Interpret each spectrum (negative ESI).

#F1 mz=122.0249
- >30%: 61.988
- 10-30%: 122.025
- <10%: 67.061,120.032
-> Ion formula C6H4NO2-; adduct and structure open. A better scan would help confirm this. Much of the strong signal is not assigned to this ion. The spectrum may be mixed. Retention 0.7 min. CE 40.

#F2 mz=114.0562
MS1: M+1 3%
- >30%: 114.056 [C5H8NO2- precursor]
- <10%: 66.035 [C4H4N- (CH4O2 lost)],71.014 [C3H3O2- (C2H5N lost)],71.985,72.009 [C2H2NO2- (C3H6 lost)]
-> Likely formula C5H9NO2 ([M-H]-, ion C5H8NO2-). Estimated probability 0.82. Retention 0.8 min. CE 40.

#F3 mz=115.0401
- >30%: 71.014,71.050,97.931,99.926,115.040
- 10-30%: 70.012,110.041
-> Ion formula C5H7O3-; adduct and structure open. The spectrum may be mixed. Retention 0.8 min. CE 40.

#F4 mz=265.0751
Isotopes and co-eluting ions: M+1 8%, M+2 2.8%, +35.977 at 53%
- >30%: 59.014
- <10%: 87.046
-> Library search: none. Ranked ion formulas (unconfirmed): C10H17O6S- (82% of fragment height). The first would be C10H18O6S as [M-H]-. Assuming C10H17O6S-: assigned ions: 87.046 C4H7O2-, 59.014 C2H3O2-. Retention 0.9 min. CE 40.

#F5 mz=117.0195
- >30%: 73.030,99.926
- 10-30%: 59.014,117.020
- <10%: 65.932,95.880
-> Ion formula C4H5O4-; adduct and structure open. The spectrum may be mixed. Retention 1.0 min. CE 40.

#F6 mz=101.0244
- >30%: 57.034 [C3H5O- (CO2 lost)],59.014 [C2H3O2- (C2H2O lost)],60.017,65.015,73.030 [C3H5O2- (CO lost)],73.037,73.041,101.025 [C4H5O3- precursor]
-> Ion formula C4H5O3-; adduct and structure open. A better scan would help confirm this. Estimated probability 0.97. Retention 1.0 min. CE 40.

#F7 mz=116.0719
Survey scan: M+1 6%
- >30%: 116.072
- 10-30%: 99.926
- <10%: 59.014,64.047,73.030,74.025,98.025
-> Ion formula C5H10NO2-; adduct and structure open. Retention 1.1 min. CE 40.

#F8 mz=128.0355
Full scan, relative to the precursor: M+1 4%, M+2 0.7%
- >30%: 128.036 [C5H6NO3- precursor]
- <10%: 80.869,82.030 [C4H4NO- (CH2O2 lost)]
-> Ion formula C5H6NO3-; adduct and structure open. A better scan would help confirm this. Estimated probability 0.98. Retention 1.1 min. CE 40.

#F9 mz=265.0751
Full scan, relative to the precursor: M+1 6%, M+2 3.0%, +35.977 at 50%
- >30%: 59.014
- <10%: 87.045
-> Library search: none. Ranked ion formulas (unconfirmed): C10H17O6S- (73% of fragment height); C12H14N2O3P- (73% of fragment height); C13H14ClN2O2- (73% of fragment height). The first would be C10H18O6S as [M-H]-. Assuming C10H17O6S-: peaks explained: 87.045 C4H7O2-, 59.014 C2H3O2-. Retention 1.1 min. CE 40.

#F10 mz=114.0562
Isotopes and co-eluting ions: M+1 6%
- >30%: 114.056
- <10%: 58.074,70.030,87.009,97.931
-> Likely formula C5H9NO2 ([M-H]-, ion C5H8NO2-). Retention 1.2 min. CE 40.

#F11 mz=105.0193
- >30%: 72.993 [C2HO3- (CH4O lost)],73.892,105.019 [C3H5O4- precursor]
-> Ion formula C3H5O4-; adduct and structure open. A better scan would help confirm this. Estimated probability 0.97. The spectrum may be mixed. Retention 1.3 min. CE 40.

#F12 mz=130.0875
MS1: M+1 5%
- >30%: 130.088 [C6H12NO2- precursor]
- <10%: 63.930,88.041 [C3H6NO2- (C3H6 lost)]
-> Ion formula C6H12NO2-; adduct and structure open. A better scan would help confirm this. Estimated probability 0.96. Retention 1.3 min. CE 40.

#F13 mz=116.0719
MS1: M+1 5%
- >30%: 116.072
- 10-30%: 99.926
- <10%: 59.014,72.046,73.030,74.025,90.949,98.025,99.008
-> Ion formula C5H10NO2-; adduct and structure open. Retention 1.3 min. CE 40.

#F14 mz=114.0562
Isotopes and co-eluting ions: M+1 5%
- >30%: 114.056 [C5H8NO2- precursor]
- <10%: 71.014 [C3H3O2- (C2H5N lost)],99.925
-> Likely formula C5H9NO2 ([M-H]-, ion C5H8NO2-). Estimated probability 0.83. Retention 1.4 min. CE 40.

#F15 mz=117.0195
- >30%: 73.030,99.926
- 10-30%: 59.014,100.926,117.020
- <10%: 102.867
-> Ion formula C4H5O4-; adduct and structure open. The spectrum may be mixed. Retention 1.4 min. CE 40.

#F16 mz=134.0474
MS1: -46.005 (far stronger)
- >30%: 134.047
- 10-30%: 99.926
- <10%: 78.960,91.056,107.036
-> Ion formula C5H4N5-; adduct and structure open. Retention 1.4 min. CE 40.

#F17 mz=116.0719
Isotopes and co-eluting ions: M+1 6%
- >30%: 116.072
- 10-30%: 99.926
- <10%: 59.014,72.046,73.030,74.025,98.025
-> Ion formula C5H10NO2-; adduct and structure open. Retention 1.5 min. CE 40.

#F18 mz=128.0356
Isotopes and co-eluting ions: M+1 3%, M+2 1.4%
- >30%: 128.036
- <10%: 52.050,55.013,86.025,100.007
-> Ion formula probably C5H6NO3-. Retention 1.5 min. CE 40.

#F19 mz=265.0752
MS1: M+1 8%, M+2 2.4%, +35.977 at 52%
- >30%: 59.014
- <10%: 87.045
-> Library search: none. Ranked ion formulas (unconfirmed): C10H17O6S- (79% of fragment height); C13H14ClN2O2- (81% of fragment height); C12H14N2O3P- (87% of fragment height). The first would be C10H18O6S as [M-H]-. Assuming C10H17O6S-: assigned ions: 87.045 C4H7O2-, 59.014 C2H3O2-. Retention 1.5 min. CE 40.

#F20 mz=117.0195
- >30%: 73.030 [C3H5O2- (CO2 lost)],99.926
- 10-30%: 59.014 [C2H3O2- (C2H2O2 lost)],117.020 [C4H5O4- precursor]
-> Ion formula C4H5O4-; adduct and structure open. Estimated probability 1.00. The spectrum may be mixed. Retention 1.6 min. CE 40.

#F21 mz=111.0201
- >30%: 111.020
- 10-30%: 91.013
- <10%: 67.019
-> Ion formula C4H3N2O2-; adduct and structure open. The spectrum may be mixed. Retention 1.6 min. CE 40.

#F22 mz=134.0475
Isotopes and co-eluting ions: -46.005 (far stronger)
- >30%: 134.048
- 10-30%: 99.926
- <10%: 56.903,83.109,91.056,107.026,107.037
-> Ion formula C5H4N5-; adduct and structure open. Retention 1.6 min. CE 40.

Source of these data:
Organism or sample type: Mus musculus
Mass spectrometer: Thermo Q Exactive Plus Orbitrap
Preparation in this study: BMDMs extracted with cold 80:20 methanol/water; HILIC XBridge Amide column, pH 9 ammonium acetate/hydroxide and acetonitrile gradient; Q Exactive, positive/negative polarity switching, data-dependent MS2.
Treatment: untreated
Material: bone marrow-derived macrophages
Genotype: wild type
Sample: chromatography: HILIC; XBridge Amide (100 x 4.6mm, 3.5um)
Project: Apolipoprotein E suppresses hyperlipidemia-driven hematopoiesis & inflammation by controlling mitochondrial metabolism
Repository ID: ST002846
